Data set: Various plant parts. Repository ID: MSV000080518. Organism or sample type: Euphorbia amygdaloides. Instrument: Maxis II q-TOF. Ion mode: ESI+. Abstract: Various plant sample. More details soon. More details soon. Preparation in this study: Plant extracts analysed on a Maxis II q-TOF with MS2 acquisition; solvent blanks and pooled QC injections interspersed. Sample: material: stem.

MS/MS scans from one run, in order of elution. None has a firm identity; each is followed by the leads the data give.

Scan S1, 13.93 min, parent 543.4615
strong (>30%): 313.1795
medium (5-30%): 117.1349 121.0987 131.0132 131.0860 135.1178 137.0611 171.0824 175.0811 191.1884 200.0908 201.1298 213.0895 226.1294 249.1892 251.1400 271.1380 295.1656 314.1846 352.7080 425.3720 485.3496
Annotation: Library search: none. Formula: undetermined. By mass alone: 135.1178 C10H15+.

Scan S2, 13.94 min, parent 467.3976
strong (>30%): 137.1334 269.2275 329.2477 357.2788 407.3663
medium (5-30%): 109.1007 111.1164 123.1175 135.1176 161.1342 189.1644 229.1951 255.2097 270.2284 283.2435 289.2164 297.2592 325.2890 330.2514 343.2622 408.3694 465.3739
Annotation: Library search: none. Formula: undetermined. By mass alone: 137.1334 C10H17+, 135.1176 C10H15+, 123.1175 C9H15+, 111.1164 C8H15+.

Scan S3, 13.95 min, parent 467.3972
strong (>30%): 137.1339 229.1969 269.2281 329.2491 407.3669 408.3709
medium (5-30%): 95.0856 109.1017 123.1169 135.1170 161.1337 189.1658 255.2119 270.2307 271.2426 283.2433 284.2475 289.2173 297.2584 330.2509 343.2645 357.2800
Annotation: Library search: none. Formula: undetermined. By mass alone: 137.1339 C10H17+, 109.1017 C8H13+.

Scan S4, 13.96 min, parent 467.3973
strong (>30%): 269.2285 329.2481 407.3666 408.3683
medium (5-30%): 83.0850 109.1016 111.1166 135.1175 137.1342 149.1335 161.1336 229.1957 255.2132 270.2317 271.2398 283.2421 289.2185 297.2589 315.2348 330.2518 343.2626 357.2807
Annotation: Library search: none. Formula: undetermined. By mass alone: 149.1335 C11H17+, 135.1175 C10H15+, 111.1166 C8H15+, 109.1016 C8H13+, 83.0850 C6H11+.

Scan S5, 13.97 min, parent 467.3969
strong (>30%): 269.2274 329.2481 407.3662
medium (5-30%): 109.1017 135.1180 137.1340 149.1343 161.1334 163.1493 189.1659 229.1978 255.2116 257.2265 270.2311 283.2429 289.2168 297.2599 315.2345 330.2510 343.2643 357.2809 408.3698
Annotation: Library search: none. Formula: undetermined. By mass alone: 163.1493 C12H19+, 137.1340 C10H17+, 135.1180 C10H15+, 109.1017 C8H13+.

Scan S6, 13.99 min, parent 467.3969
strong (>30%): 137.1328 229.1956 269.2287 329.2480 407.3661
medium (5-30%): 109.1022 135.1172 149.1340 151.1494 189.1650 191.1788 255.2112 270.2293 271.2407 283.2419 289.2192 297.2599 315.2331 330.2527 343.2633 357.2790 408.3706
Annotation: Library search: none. Formula: undetermined. By mass alone: 151.1494 C11H19+, 149.1340 C11H17+, 137.1328 C10H17+, 135.1172 C10H15+, 109.1022 C8H13+.

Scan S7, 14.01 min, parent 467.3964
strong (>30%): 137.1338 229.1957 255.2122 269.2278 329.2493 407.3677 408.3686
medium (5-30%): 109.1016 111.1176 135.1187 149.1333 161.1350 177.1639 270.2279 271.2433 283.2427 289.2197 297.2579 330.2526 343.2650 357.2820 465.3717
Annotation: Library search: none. Formula: undetermined. By mass alone: 149.1333 C11H17+, 137.1338 C10H17+, 111.1176 C8H15+, 109.1016 C8H13+.

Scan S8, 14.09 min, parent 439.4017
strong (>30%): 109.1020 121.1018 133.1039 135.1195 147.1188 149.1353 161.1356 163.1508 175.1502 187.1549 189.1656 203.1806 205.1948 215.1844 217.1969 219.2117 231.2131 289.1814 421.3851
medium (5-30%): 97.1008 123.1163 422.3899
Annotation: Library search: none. Formula: undetermined. By mass alone: 121.1018 C9H13+, 109.1020 C8H13+, 97.1008 C7H13+.

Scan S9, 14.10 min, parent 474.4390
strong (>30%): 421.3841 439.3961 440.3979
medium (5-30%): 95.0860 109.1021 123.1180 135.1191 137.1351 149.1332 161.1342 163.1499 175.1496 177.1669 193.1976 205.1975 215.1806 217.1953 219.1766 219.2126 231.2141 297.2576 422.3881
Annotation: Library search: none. Formula: undetermined. By mass alone: 149.1332 C11H17+, 123.1180 C9H15+, 109.1021 C8H13+, 95.0860 C7H11+.

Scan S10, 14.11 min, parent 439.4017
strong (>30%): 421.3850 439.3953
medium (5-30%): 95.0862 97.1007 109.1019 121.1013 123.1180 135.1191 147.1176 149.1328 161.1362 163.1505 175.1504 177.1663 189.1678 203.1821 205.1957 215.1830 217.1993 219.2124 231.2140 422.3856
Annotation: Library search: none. Formula: undetermined. By mass alone: 149.1328 C11H17+, 123.1180 C9H15+, 109.1019 C8H13+, 97.1007 C7H13+, 95.0862 C7H11+.

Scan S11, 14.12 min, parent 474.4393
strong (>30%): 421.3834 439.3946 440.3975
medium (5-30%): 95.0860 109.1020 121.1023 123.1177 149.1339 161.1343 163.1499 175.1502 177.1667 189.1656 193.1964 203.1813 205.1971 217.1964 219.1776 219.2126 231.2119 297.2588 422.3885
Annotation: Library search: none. Formula: undetermined. By mass alone: 149.1339 C11H17+, 123.1177 C9H15+, 121.1023 C9H13+, 109.1020 C8H13+, 95.0860 C7H11+.

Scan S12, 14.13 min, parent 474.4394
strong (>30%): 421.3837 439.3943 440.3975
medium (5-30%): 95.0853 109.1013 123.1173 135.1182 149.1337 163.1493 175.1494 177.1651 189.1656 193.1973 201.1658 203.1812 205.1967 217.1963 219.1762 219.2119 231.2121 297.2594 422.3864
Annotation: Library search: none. Formula: undetermined. By mass alone: 163.1493 C12H19+, 149.1337 C11H17+, 135.1182 C10H15+, 123.1173 C9H15+.

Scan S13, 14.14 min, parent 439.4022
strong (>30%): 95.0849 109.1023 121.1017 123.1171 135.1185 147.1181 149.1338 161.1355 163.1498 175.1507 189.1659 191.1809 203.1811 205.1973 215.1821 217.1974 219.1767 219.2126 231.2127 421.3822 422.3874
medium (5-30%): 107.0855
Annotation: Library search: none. Formula: undetermined. By mass alone: 149.1338 C11H17+, 123.1171 C9H15+, 121.1017 C9H13+, 109.1023 C8H13+.

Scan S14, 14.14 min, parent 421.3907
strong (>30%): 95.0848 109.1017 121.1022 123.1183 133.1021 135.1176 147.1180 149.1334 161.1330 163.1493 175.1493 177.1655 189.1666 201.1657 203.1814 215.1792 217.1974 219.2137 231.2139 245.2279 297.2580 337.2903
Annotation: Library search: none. Formula: undetermined. By mass alone: 163.1493 C12H19+, 149.1334 C11H17+, 135.1176 C10H15+, 123.1183 C9H15+, 121.1022 C9H13+, 109.1017 C8H13+.

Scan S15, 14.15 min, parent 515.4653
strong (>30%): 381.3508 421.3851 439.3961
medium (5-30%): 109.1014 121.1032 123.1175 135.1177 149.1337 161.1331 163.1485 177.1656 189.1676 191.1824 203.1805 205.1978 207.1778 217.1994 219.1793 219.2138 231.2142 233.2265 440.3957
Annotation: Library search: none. Formula: undetermined. By mass alone: 163.1485 C12H19+, 149.1337 C11H17+, 135.1177 C10H15+, 123.1175 C9H15+.

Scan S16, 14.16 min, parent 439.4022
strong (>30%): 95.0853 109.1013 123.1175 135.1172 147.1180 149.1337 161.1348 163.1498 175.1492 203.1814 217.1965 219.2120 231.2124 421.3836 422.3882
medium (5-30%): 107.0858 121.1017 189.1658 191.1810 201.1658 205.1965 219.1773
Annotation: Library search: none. Formula: undetermined. By mass alone: 149.1337 C11H17+, 135.1172 C10H15+, 123.1175 C9H15+, 121.1017 C9H13+.

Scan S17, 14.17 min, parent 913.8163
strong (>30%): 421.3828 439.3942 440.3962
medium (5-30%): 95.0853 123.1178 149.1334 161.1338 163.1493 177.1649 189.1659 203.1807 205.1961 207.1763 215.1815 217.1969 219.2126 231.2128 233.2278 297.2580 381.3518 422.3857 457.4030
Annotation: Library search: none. Formula: undetermined. By mass alone: 163.1493 C12H19+, 149.1334 C11H17+, 123.1178 C9H15+.

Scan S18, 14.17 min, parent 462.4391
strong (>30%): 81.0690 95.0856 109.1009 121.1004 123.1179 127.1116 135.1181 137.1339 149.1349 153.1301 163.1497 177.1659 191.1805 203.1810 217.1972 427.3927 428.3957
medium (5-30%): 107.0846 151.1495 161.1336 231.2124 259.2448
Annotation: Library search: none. Formula: undetermined. By mass alone: 163.1497 C12H19+, 151.1495 C11H19+, 137.1339 C10H17+, 135.1181 C10H15+, 123.1179 C9H15+.

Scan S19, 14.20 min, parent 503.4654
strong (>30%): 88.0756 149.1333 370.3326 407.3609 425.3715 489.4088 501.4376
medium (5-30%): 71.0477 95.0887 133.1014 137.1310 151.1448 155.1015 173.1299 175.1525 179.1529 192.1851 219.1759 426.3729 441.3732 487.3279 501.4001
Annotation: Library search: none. Formula: undetermined. By mass alone: 149.1333 C11H17+, 133.1014 C10H13+, 88.0756 C4H10NO+.

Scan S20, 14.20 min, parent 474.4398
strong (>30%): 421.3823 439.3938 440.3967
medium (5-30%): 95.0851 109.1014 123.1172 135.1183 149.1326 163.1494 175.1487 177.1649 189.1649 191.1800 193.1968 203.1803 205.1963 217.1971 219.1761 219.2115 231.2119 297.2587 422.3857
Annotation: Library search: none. Formula: undetermined. By mass alone: 163.1494 C12H19+, 135.1183 C10H15+, 123.1172 C9H15+.

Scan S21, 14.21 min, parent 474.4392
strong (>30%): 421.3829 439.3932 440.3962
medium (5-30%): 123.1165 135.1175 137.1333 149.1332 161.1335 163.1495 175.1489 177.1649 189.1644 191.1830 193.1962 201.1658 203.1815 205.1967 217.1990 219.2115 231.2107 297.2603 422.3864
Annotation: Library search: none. Formula: undetermined. By mass alone: 163.1495 C12H19+, 149.1332 C11H17+, 137.1333 C10H17+, 135.1175 C10H15+.

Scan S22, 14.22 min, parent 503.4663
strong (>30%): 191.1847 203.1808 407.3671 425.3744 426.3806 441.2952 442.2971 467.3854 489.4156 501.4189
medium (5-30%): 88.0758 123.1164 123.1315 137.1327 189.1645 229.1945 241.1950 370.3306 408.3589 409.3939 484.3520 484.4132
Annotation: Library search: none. Formula: undetermined. By mass alone: 137.1327 C10H17+, 88.0758 C4H10NO+.
